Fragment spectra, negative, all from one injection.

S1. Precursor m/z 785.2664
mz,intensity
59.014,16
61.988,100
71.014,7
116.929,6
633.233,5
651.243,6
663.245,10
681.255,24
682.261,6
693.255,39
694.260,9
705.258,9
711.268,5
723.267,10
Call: Small ions: 71.014 C3H3O2-, 59.014 C2H3O2-. Collision energy 27.5.

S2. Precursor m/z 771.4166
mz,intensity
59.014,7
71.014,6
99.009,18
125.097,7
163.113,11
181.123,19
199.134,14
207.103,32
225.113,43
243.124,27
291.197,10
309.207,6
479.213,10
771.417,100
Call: Best ion formula, uncertain: C39H63O15-. Collision energy 27.5.
Annotated peaks: 59.014 C2H3O2-; 71.014 C3H3O2-; 99.009 C4H3O3-; 125.097 C8H13O-; 163.113 C11H15O-; 181.123 C11H17O2-; 199.134 C11H19O3-; 207.103 C12H15O3-; 225.113 C12H17O4-; 243.124 C12H19O5-; 291.197 C18H27O3-; 309.207 C18H29O4-; 479.213 C21H35O12-; 771.417 C39H63O15- (precursor)

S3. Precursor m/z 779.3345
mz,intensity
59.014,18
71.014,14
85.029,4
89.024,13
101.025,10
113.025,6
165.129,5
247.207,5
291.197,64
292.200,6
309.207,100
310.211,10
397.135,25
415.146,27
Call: Best ion formula, uncertain: C35H55O19-. Collision energy 27.5.
Annotated peaks: 59.014 C2H3O2-; 71.014 C3H3O2-; 89.024 C3H5O3-; 101.025 C4H5O3-; 113.025 C5H5O3-; 165.129 C11H17O-; 247.207 C17H27O-; 291.197 C18H27O3-; 309.207 C18H29O4-; 397.135 C15H25O12-; 415.146 C15H27O13-

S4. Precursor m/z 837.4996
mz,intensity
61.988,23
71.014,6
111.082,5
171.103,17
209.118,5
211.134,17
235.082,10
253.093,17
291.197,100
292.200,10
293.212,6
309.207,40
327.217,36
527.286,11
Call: Small ions: 171.103 C9H15O3-, 111.082 C7H11O-, 71.014 C3H3O2-. Collision energy 27.5.

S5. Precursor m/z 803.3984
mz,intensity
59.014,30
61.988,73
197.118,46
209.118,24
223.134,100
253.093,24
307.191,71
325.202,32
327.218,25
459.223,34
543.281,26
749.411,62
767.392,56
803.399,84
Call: Small ions: 59.014 C2H3O2-. Collision energy 27.5.

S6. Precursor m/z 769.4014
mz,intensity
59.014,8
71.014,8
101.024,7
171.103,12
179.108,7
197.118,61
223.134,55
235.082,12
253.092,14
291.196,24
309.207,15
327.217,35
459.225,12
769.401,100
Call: Small ions: 101.024 C4H5O3-, 71.014 C3H3O2-, 59.014 C2H3O2-. Collision energy 27.5.

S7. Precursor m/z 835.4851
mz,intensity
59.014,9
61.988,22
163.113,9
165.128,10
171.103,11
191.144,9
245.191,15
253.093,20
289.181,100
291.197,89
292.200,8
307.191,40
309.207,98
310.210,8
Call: Small ions: 163.113 C11H15O-, 59.014 C2H3O2-. Collision energy 27.5.

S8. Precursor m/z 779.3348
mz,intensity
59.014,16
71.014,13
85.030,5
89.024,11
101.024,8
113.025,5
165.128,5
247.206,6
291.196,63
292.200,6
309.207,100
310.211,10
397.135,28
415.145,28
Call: Best ion formula, uncertain: C35H55O19-. Collision energy 27.5.
Annotated peaks: 59.014 C2H3O2-; 71.014 C3H3O2-; 85.030 C4H5O2-; 89.024 C3H5O3-; 101.024 C4H5O3-; 113.025 C5H5O3-; 165.128 C11H17O-; 247.206 C17H27O-; 291.196 C18H27O3-; 309.207 C18H29O4-; 397.135 C15H25O12-; 415.145 C15H27O13-

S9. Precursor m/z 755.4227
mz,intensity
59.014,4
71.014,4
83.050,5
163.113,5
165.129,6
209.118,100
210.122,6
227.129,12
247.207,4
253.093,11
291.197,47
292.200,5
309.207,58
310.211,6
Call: Small ions: 165.129 C11H17O-, 163.113 C11H15O-. Collision energy 27.5.

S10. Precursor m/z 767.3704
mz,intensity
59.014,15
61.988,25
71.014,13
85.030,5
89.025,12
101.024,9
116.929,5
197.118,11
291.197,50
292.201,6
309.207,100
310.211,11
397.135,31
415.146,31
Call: Best ion formula, uncertain: C35H59O18-. Collision energy 27.5.
Annotated peaks: 59.014 C2H3O2-; 71.014 C3H3O2-; 85.030 C4H5O2-; 89.025 C3H5O3-; 101.024 C4H5O3-; 197.118 C11H17O3-; 291.197 C18H27O3-; 309.207 C18H29O4-; 397.135 C15H25O12-; 415.146 C15H27O13-

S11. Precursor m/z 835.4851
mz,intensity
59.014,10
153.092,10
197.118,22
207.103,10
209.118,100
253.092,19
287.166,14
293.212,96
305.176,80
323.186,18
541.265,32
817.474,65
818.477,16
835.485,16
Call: Best ion formula, uncertain: C45H71O14-. Collision energy 27.5.
Annotated peaks: 59.014 C2H3O2-; 153.092 C9H13O2-; 197.118 C11H17O3-; 207.103 C12H15O3-; 209.118 C12H17O3-; 287.166 C18H23O3-; 293.212 C18H29O3-; 305.176 C18H25O4-; 323.186 C18H27O5-; 541.265 C27H41O11-; 817.474 C45H69O13- (H2O lost); 835.485 C45H71O14- (precursor)

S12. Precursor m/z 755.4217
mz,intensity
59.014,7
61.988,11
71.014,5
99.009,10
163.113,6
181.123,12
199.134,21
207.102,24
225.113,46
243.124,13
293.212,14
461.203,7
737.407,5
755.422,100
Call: Best ion formula, uncertain: C39H63O14-. Collision energy 27.5.
Annotated peaks: 59.014 C2H3O2-; 71.014 C3H3O2-; 99.009 C4H3O3-; 163.113 C11H15O-; 181.123 C11H17O2-; 199.134 C11H19O3-; 207.102 C12H15O3-; 225.113 C12H17O4-; 243.124 C12H19O5-; 293.212 C18H29O3-; 461.203 C21H33O11-; 755.422 C39H63O14- (precursor)

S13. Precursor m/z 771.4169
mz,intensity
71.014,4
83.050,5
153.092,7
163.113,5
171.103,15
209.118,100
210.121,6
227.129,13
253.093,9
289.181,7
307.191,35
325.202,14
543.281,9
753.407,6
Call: Small ions: 171.103 C9H15O3-, 163.113 C11H15O-. Collision energy 27.5.

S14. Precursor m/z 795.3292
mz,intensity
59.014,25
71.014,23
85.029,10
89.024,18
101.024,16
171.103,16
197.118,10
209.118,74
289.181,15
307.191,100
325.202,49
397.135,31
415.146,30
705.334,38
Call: Best ion formula, uncertain: C35H55O20-. Collision energy 27.5.
Annotated peaks: 59.014 C2H3O2-; 71.014 C3H3O2-; 85.029 C4H5O2-; 89.024 C3H5O3-; 101.024 C4H5O3-; 171.103 C9H15O3-; 209.118 C12H17O3-; 289.181 C18H25O3-; 307.191 C18H27O4-; 325.202 C18H29O5-; 415.146 C15H27O13-; 705.334 C33H53O16- (C2H2O4 lost)

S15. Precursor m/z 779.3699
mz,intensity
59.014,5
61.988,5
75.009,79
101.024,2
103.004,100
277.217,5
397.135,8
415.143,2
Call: Small ions: 103.004 C3H3O4-, 75.009 C2H3O3-, 59.014 C2H3O2-. Collision energy 27.5.

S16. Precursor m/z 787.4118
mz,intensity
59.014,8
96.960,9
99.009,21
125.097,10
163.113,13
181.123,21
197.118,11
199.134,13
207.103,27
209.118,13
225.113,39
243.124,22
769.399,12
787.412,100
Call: Small ions: 163.113 C11H15O-, 125.097 C8H13O-, 99.009 C4H3O3-, 59.014 C2H3O2-. Collision energy 27.5.

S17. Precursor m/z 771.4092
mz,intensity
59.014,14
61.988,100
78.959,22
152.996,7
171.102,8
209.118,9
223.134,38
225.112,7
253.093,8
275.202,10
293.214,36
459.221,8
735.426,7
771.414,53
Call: Small ions: 59.014 C2H3O2-. Collision energy 27.5.

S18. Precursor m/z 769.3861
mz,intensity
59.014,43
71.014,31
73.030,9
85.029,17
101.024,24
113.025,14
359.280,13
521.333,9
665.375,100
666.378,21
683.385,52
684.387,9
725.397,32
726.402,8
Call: Ion C35H61O18-, likely [M-H]- of C35H62O18; structure open. Collision energy 27.5.
Annotated peaks: 59.014 C2H3O2-; 71.014 C3H3O2-; 73.030 C3H5O2-; 85.029 C4H5O2-; 101.024 C4H5O3-; 113.025 C5H5O3-; 521.333 C26H49O10-; 665.375 C32H57O14-; 683.385 C32H59O15- (C3H2O3 lost); 725.397 C34H61O16- (CO2 lost)

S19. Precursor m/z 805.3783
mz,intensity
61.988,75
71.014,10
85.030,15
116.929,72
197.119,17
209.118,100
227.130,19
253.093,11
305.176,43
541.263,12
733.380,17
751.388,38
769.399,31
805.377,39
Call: Small ions: 85.030 C4H5O2-, 71.014 C3H3O2-. Collision energy 27.5.

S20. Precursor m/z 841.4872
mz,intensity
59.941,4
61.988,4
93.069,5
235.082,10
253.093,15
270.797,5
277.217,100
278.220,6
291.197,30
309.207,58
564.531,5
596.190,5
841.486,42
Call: [M-H]- of C44H75O13P; a weak lead is CCC=CCC=CCC=CCCCCCCCC(=O)OCC(COP(=O)(O)OCC(O)CO)OC(=O)CCCC=CCC1C(O)CC(O)C1C=CC(O)CCCCC or something close to it. Collision energy 27.5.
Ranked candidates for C44H75O13P [M-H]-: CCC=CCC=CCC=CCCCCCCCC(=O)OCC(COP(=O)(O)OCC(O)CO)OC(=O)CCCC=CCC1C(O)CC(O)C1C=CC(O)CCCCC 26%; CCC=CCC=CCC=CCCCCCCCC(=O)OC(COC(=O)CCCC=CCC1C(O)CC(O)C1C=CC(O)CCCCC)COP(=O)(O)OCC(O)CO 16%; other 58%
Annotated peaks: 253.093 C9H17O8-; 277.217 C18H29O2-; 291.197 C18H27O3-; 309.207 C18H29O4-; 841.486 C44H74O13P- (precursor)

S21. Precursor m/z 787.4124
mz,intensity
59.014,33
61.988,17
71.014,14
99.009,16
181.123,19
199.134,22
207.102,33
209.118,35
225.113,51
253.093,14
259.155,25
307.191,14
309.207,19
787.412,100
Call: Small ions: 99.009 C4H3O3-, 71.014 C3H3O2-, 59.014 C2H3O2-. Collision energy 27.5.

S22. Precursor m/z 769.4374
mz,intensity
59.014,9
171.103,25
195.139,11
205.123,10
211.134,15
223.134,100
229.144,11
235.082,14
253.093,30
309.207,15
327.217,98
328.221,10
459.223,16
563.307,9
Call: A weak lead: MGDG 31:5;O4, C40H66O14, [M-H]-. Collision energy 27.5.
Annotated peaks: 59.014 C2H3O2-; 171.103 C9H15O3-; 195.139 C12H19O2-; 205.123 C13H17O2-; 211.134 C12H19O3-; 223.134 C13H19O3-; 235.082 C9H15O7-; 253.093 C9H17O8-; 309.207 C18H29O4-; 459.223 C22H35O10-; 563.307 C27H47O12-

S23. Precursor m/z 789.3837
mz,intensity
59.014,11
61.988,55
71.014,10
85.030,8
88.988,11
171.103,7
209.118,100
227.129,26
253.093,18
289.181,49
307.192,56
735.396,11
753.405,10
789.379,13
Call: Small ions: 171.103 C9H15O3-, 85.030 C4H5O2-, 71.014 C3H3O2-, 59.014 C2H3O2-. Collision energy 27.5.

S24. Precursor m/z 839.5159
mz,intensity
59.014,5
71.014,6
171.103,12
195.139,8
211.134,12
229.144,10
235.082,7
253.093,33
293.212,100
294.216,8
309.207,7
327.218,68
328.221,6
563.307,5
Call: Small ions: 171.103 C9H15O3-, 71.014 C3H3O2-, 59.014 C2H3O2-. Collision energy 27.5.

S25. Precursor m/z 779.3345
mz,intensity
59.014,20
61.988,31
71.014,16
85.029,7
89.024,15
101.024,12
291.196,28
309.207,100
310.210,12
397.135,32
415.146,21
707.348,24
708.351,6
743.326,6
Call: Best ion formula, uncertain: C35H55O19-. Collision energy 27.5.
Annotated peaks: 59.014 C2H3O2-; 71.014 C3H3O2-; 85.029 C4H5O2-; 89.024 C3H5O3-; 101.024 C4H5O3-; 291.196 C18H27O3-; 309.207 C18H29O4-; 415.146 C15H27O13-

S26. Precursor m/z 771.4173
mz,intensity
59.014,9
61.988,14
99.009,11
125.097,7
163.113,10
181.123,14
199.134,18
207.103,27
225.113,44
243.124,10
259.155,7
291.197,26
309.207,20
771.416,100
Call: Best ion formula, uncertain: C39H63O15-. Collision energy 27.5.
Annotated peaks: 59.014 C2H3O2-; 99.009 C4H3O3-; 125.097 C8H13O-; 163.113 C11H15O-; 181.123 C11H17O2-; 199.134 C11H19O3-; 207.103 C12H15O3-; 225.113 C12H17O4-; 243.124 C12H19O5-; 259.155 C13H23O5-; 291.197 C18H27O3-; 309.207 C18H29O4-; 771.416 C39H63O15- (precursor)

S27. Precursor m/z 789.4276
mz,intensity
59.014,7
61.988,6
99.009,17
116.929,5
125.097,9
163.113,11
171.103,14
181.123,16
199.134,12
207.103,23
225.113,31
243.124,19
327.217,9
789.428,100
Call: Small ions: 171.103 C9H15O3-, 163.113 C11H15O-, 125.097 C8H13O-, 99.009 C4H3O3-, 59.014 C2H3O2-. Collision energy 27.5.

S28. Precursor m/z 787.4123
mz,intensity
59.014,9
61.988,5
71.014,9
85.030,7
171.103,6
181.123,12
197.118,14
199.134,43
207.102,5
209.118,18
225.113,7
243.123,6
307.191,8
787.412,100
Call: Small ions: 85.030 C4H5O2-, 71.014 C3H3O2-, 59.014 C2H3O2-. Collision energy 27.5.

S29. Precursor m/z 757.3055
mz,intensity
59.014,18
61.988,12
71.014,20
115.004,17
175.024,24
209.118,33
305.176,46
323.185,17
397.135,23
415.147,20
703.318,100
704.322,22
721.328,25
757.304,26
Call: Small ions: 115.004 C4H3O4-, 71.014 C3H3O2-, 59.014 C2H3O2-. Collision energy 27.5.

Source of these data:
Study organism: Begonia cucullata
Instrument: Q Exactive
Title: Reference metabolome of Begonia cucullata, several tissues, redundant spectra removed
